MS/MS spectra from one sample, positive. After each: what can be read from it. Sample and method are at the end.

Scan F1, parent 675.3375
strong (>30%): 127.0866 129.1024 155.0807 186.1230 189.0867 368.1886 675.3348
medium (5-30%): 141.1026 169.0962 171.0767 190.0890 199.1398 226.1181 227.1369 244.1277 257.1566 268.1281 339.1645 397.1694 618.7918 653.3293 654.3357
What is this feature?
Small ions: 141.1026 C7H13N2O+, 129.1024 C6H13N2O+. No confident formula. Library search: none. Observed at 2.6 min.

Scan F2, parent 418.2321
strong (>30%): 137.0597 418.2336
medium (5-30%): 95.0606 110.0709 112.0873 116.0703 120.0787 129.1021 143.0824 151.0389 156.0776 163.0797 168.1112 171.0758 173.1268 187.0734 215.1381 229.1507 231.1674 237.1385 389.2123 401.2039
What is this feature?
Neutral losses: NH3 to 401.2039. Small ions: 171.0758 C7H11N2O3+, 116.0703 C5H10NO2+, 95.0606 C5H7N2+. No confident formula. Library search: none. Observed at 2.8 min.

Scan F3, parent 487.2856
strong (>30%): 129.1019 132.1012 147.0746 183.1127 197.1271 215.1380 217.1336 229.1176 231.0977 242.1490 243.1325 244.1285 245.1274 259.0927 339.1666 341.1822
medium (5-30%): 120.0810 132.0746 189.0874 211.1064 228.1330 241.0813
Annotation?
Small ions: 120.0810 C8H10N+. Often a marker: 120.0810 (phenylalanine immonium); isomers are possible. No confident formula. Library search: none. Observed at 2.8 min.

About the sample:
Listed for the study as a whole: Homo sapiens, Rattus norvegicus
Mass spectrometer: maXis
Preparation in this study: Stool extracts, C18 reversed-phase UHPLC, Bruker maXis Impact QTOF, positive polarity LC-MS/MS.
Run details: method: C18 RP-UHPLC, positive mode, Bruker maXis Impact; material: stool
Study: Global Stool Dataset - C18-LC-MS/MS Positive polarity
